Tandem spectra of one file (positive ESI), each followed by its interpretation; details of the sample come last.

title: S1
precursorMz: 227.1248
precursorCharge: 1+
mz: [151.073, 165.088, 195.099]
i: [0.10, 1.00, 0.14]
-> Best ion formula, uncertain: C8H15N6O2+. This ion alone may not settle the call. Confidence 0.57. tR 3.6 min.
Peak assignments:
- 165.088 C6H9N6+ loss of C2H6O2
- 195.099 C7H11N6O+ loss of CH4O

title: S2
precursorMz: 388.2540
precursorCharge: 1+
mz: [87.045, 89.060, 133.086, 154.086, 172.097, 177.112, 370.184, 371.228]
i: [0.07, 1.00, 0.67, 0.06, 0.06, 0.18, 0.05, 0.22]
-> [M+NH4]+ of C16H34O9, probably Octaethylene glycol, OCCOCCOCCOCCOCCOCCOCCOCCO. Class: Organooxygen compounds. Confidence 0.88. tR 3.6 min.
Peak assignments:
- 87.045 C4H7O2+
- 89.060 C4H9O2+ from *CCOCCO
- 133.086 C6H13O3+ from *CCOCCOCCO
- 154.086 C8H12NO2+
- 172.097 C8H14NO3+
- 177.112 C8H17O4+ from *CCOCCOCCOCCO
- 371.228 C16H35O9+ loss of NH3
Chance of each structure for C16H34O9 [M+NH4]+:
- Octaethylene glycol, OCCOCCOCCOCCOCCOCCOCCOCCO (0.88)
- not listed (0.12)

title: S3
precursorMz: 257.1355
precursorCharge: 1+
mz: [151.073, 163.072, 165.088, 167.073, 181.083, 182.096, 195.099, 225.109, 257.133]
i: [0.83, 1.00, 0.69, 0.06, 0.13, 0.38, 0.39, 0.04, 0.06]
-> Best ion formula, uncertain: C9H17N6O3+. Confidence 0.64. tR 3.7 min.
Peak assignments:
- 163.072 C6H7N6+ loss of C3H10O3
- 165.088 C6H9N6+ loss of C3H8O3
- 181.083 C6H9N6O+ loss of C3H8O2
- 195.099 C7H11N6O+ loss of C2H6O2
- 225.109 C8H13N6O2+ loss of CH4O
- 257.133 C9H17N6O3+ (precursor)
Chance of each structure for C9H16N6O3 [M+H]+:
- COCNc1nc(NCC=O)nc(NCOC)n1 (0.11)
- N-[4,6-bis(methoxymethylamino)-1,3,5-triazin-2-yl]acetamide, COCNc1nc(NCOC)nc(NC(C)=O)n1 (0.05)
- not listed (0.84)

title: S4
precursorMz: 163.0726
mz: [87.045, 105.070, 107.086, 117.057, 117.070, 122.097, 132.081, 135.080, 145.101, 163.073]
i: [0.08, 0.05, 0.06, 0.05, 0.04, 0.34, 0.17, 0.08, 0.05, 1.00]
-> By mass alone: 107.086 C8H11+. Formula: undetermined. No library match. tR 3.7 min.

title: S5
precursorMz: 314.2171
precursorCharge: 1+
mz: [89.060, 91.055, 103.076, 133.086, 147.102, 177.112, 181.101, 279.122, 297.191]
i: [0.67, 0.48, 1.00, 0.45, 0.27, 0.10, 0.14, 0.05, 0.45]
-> [M+NH4]+ of C13H28O7; a weak lead is hexaethylene glycol monomethyl ether, COCCOCCOCCOCCOCCOCCO or something close to it. Confidence 0.51. tR 3.7 min.
Peak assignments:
- 89.060 C4H9O2+
- 91.055 C7H7+
- 103.076 C5H11O2+
- 133.086 C6H13O3+
- 147.102 C7H15O3+
- 297.191 C13H29O7+ loss of NH3
Chance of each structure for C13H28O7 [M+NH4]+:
- hexaethylene glycol monomethyl ether, COCCOCCOCCOCCOCCOCCO (0.23)
- not listed (0.77)

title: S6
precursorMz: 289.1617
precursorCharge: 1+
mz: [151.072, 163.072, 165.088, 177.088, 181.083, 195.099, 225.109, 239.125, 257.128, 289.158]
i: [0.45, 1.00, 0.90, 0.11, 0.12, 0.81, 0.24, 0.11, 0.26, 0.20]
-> Likely formula C10H20N6O4 ([M+H]+, ion C10H21N6O4+). tR 3.7 min.

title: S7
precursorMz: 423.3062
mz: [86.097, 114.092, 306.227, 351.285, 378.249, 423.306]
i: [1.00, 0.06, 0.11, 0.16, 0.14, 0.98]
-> Neutral losses: C2H7N to 378.249. By mass alone: 114.092 C6H12NO+. Formula: undetermined. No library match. tR 3.7 min.

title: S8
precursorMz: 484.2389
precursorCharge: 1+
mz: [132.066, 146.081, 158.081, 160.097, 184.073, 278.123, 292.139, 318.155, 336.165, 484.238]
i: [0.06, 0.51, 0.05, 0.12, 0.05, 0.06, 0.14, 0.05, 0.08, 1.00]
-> Likely formula C20H37NO12 ([M+H]+, ion C20H38NO12+). Class: Carboxylic acids and derivatives. A better scan would help confirm this. Confidence 0.88. tR 3.7 min.
Peak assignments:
- 132.066 C5H10NO3+
- 146.081 C6H12NO3+
- 158.081 C7H12NO3+
- 160.097 C7H14NO3+
- 184.073 C9H12O4+•
- 278.123 C11H20NO7+
- 292.139 C12H22NO7+
- 318.155 C14H24NO7+
- 336.165 C14H26NO8+
- 484.238 C20H38NO12+ (precursor)

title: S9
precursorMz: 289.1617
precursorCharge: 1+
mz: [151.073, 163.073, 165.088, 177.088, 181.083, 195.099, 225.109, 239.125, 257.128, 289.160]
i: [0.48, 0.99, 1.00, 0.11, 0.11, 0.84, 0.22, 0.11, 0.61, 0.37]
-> Likely formula C10H20N6O4 ([M+H]+, ion C10H21N6O4+). tR 3.8 min.

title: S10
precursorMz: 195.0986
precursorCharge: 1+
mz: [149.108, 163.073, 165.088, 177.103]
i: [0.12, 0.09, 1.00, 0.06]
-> Best ion formula, uncertain: C9H16NaO3+. The call may need more than this one scan. Confidence 0.57. tR 3.8 min.
Peak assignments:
- 163.073 C8H12NaO2+ loss of CH4O
- 165.088 C8H14NaO2+ loss of CH2O

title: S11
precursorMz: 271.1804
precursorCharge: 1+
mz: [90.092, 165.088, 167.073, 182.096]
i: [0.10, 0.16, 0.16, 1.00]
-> Tentatively Doxylamine, CN(C)CCOC(C)(c1ccccc1)c1ccccn1 (C17H22N2O, [M+H]+). Confidence 0.70. tR 3.8 min.
Peak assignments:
- 90.092 C4H12NO+
- 167.073 C12H9N+•
- 182.096 C13H12N+ loss of C4H11NO
Chance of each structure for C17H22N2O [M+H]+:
- Doxylamine, CN(C)CCOC(C)(c1ccccc1)c1ccccn1 (0.70)
- not listed (0.30)

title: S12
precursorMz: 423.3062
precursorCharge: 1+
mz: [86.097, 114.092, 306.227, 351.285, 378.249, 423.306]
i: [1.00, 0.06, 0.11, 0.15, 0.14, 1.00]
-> Neutral losses: C2H7N to 378.249. By mass alone: 114.092 C6H12NO+. Formula: undetermined. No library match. tR 3.8 min.

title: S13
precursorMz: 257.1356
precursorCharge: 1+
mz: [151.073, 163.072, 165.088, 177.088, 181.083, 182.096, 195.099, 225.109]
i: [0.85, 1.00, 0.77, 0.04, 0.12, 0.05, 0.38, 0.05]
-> Best ion formula, uncertain: C9H17N6O3+. Confidence 0.64. tR 3.9 min.
Peak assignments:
- 163.072 C6H7N6+ loss of C3H10O3
- 165.088 C6H9N6+ loss of C3H8O3
- 177.088 C7H9N6+ loss of C2H8O3
- 181.083 C6H9N6O+ loss of C3H8O2
- 195.099 C7H11N6O+ loss of C2H6O2
- 225.109 C8H13N6O2+ loss of CH4O
Chance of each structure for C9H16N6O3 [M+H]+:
- COCNc1nc(NCC=O)nc(NCOC)n1 (0.11)
- N-[4,6-bis(methoxymethylamino)-1,3,5-triazin-2-yl]acetamide, COCNc1nc(NCOC)nc(NC(C)=O)n1 (0.05)
- not listed (0.84)

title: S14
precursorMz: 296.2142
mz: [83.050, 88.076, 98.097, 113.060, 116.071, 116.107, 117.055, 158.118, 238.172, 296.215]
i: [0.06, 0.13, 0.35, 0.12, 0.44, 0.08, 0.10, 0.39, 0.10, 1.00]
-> By mass alone: 98.097 C6H12N+, 88.076 C4H10NO+. Formula: undetermined. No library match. tR 3.9 min.

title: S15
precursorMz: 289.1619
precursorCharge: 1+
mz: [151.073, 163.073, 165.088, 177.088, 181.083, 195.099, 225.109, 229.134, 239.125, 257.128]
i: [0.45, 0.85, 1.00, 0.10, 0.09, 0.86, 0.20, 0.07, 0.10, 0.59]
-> Likely formula C10H20N6O4 ([M+H]+, ion C10H21N6O4+). tR 3.9 min.

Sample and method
Source given for the study: environmental samples
Acquired on: Q Exactive
Study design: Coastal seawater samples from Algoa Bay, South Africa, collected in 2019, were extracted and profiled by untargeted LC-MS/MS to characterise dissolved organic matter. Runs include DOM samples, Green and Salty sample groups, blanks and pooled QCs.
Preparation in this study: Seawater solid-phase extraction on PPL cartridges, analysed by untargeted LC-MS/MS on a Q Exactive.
Extract: PPL solid-phase extraction
Material: coastal sea water DOM
Project: Coastla Survey from Algoa Bay South Africa
